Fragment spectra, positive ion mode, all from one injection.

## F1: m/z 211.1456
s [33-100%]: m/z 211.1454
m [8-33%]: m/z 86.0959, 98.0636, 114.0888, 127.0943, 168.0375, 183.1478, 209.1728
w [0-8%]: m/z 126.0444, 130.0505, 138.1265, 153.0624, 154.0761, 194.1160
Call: Tentatively Cyclo(proline-leucine), CC(C)CC1NC(=O)C2CCCN2C1=O or a related isomer (C11H18N2O2, [M+H]+). Observed at 686 s.

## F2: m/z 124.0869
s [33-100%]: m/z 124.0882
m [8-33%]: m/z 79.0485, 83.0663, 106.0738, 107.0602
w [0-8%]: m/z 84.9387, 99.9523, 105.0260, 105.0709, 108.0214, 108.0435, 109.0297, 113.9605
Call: Ion formula probably C6H10N3+. A better scan would help confirm this. Observed at 681 s.

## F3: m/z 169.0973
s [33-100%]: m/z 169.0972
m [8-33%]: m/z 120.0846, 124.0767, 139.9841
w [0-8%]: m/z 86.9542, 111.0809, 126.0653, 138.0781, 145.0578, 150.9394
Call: Ion formula probably C8H13N2O2+. A better scan would help confirm this. Observed at 679 s.

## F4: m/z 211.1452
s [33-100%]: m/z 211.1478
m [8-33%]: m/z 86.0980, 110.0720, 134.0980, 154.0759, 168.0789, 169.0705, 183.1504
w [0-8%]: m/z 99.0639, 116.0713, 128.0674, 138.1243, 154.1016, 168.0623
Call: Mass differences fit CO to 183.1504. Fragments with one fitting formula: 116.0713 C5H10NO2+. Observed at 680 s.

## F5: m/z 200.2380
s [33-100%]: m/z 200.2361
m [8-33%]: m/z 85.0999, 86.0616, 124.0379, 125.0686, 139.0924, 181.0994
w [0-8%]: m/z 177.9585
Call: Ion formula probably C13H30N+. Observed at 712 s.

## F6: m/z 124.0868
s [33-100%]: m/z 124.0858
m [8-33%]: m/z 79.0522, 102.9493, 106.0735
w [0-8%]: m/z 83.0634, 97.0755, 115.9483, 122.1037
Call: Ion formula C6H10N3+; adduct and structure open. A better scan would help confirm this. Observed at 680 s.

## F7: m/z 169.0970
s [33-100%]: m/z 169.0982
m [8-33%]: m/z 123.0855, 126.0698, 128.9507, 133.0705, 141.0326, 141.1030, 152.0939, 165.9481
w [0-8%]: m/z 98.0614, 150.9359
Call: Ion formula probably C8H13N2O2+. A better scan would help confirm this. Observed at 677 s.

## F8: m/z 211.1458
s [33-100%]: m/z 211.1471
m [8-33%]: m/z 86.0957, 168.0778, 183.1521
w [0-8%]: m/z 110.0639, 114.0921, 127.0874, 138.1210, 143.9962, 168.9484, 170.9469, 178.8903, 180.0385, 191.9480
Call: Fragments with one fitting formula: 127.0874 C6H11N2O+, 114.0921 C6H12NO+. Observed at 679 s.

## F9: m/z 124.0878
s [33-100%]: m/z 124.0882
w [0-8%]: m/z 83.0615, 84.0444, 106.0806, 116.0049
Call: Ion formula probably C6H10N3+. A better scan would help confirm this. Observed at 698 s.

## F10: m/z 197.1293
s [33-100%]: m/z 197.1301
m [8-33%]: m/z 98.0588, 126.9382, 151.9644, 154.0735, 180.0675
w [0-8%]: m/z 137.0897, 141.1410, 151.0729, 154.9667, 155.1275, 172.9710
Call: Ion formula probably C10H17N2O2+. Observed at 724 s.

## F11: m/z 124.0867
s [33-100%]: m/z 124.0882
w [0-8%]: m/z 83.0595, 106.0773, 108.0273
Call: Ion formula C6H10N3+; adduct and structure open. A better scan would help confirm this. Observed at 692 s.

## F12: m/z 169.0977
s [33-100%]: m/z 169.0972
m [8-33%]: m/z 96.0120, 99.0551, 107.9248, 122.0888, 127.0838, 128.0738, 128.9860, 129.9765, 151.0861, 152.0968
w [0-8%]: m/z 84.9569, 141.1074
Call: Ion formula probably C8H13N2O2+. Observed at 680 s.

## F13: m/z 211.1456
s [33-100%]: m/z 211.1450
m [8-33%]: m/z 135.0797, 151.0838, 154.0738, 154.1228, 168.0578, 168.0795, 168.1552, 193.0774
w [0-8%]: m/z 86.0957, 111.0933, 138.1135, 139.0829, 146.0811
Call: Ion formula probably C11H19N2O2+. A better scan would help confirm this. Observed at 720 s.

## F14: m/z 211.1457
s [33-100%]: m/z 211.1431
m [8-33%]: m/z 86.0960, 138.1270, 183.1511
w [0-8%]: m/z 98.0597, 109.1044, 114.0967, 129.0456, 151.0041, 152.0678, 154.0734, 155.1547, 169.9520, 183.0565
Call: Tentatively Cyclo(proline-leucine), CC(C)CC1NC(=O)C2CCCN2C1=O or a related isomer (C11H18N2O2, [M+H]+). Observed at 683 s.

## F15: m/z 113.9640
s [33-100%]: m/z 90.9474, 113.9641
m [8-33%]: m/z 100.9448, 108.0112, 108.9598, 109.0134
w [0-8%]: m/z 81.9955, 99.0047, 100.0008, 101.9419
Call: Reads as inorganic or metal-containing ion. Observed at 732 s.

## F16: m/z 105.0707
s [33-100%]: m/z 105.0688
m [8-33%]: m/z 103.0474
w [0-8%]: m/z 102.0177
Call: Ion formula probably C8H9+. A better scan would help confirm this. Observed at 744 s.

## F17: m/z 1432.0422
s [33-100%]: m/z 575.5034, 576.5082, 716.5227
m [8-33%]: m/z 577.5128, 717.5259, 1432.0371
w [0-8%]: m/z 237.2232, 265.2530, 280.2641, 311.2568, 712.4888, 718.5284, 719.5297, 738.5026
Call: Ion formula C78H149N2O16P2+; adduct and structure open. Another ion of the same compound would help confirm this. Some main peaks are unassigned, so the spectrum may be mixed. Observed at 710 s.

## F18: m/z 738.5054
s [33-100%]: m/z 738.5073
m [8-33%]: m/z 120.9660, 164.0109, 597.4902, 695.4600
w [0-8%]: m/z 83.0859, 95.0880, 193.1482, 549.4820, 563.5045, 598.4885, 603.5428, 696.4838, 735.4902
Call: Probably PE 34:2, C39H74NO8P, as [M+Na]+. Observed at 704 s.
Peak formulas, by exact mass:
- 738.5073 C39H74NNaO8P+ precursor
- 695.4600 C37H69NaO8P+ (C2H5N lost)
- 83.0859 C6H11+

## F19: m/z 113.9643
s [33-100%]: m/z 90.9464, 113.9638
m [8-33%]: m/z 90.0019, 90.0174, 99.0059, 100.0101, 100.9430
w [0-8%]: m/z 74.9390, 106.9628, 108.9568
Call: Reads as inorganic or metal-containing ion. Observed at 749 s.

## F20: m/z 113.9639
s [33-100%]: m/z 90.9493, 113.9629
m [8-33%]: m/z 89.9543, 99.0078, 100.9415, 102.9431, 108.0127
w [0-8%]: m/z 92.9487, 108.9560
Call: Reads as inorganic or metal-containing ion. Observed at 733 s.

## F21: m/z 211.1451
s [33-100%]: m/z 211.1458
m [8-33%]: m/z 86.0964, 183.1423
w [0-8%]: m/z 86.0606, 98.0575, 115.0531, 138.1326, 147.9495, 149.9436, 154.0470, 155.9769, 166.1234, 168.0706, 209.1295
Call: Ion C11H19N2O2+, likely [M+H]+ of C11H18N2O2; structure open. Observed at 688 s.

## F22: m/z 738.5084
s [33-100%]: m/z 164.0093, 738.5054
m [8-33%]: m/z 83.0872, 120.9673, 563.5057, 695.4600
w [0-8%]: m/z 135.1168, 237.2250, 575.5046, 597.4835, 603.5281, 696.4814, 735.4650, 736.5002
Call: Ion formula probably C39H74NNaO8P+. Observed at 702 s.
Peak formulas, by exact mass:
- 695.4600 C37H69NaO8P+ (C2H5N lost)
- 597.4835 C37H66NaO4+ (C2H8NO4P lost)
- 563.5057 C36H67O4+ (C3H7NNaO4P lost)
- 164.0093 C2H8NNaO4P+
- 135.1168 C10H15+

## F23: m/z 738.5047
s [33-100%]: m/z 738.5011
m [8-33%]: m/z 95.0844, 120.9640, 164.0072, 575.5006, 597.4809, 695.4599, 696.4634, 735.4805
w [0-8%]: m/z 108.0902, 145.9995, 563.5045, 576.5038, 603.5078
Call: Ion C39H74NNaO8P+, likely [M+Na]+ of C39H74NO8P; structure open. Class: Glycerophospholipids. Observed at 704 s.
Peak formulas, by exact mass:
- 738.5011 C39H74NNaO8P+ precursor
- 695.4599 C37H69NaO8P+ (C2H5N lost)
- 164.0072 C6H5NaO4+•
- 145.9995 C4H5NO3P+

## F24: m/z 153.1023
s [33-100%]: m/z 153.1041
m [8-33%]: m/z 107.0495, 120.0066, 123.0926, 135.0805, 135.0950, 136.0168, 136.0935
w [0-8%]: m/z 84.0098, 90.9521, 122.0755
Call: Mass differences fit CH2O to 123.0926. Fragments with one fitting formula: 123.0926 C7H11N2+. Observed at 674 s.

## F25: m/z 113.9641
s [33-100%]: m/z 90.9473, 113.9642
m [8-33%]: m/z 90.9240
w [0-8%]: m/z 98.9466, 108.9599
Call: Reads as iron adduct ion (FeC2H4NO+). Observed at 669 s.

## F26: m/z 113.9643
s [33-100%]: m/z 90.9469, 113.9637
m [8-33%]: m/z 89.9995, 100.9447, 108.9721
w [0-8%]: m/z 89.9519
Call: Reads as inorganic or metal-containing ion. A better scan would help confirm this. Observed at 730 s.

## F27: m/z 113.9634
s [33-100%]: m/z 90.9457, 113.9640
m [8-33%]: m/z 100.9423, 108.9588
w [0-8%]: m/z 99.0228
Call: Reads as iron adduct ion (FeC2H4NO+). A better scan would help confirm this. Observed at 671 s.

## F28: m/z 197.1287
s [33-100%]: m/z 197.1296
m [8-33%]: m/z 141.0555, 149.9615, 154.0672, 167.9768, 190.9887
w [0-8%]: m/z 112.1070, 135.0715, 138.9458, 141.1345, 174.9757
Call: Ion formula probably C10H17N2O2+. A better scan would help confirm this. Observed at 724 s.

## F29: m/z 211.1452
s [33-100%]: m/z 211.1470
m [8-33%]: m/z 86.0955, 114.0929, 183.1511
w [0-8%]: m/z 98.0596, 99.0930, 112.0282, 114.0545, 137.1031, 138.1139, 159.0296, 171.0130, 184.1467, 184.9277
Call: Mass differences fit CO to 183.1511. Fragments with one fitting formula: 114.0545 C5H8NO2+. Observed at 676 s.

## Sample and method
Organism: Escherichia coli
Mass spectrometer: maXis 4G
Preparation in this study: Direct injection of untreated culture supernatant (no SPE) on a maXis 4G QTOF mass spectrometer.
This injection: method: direct injection, maXis 4G; extract: untreated, no SPE; setting: American Gut bloom isolates; material: culture supernatant
Project: AMG Bloom Attack untreated supernatant
Accession: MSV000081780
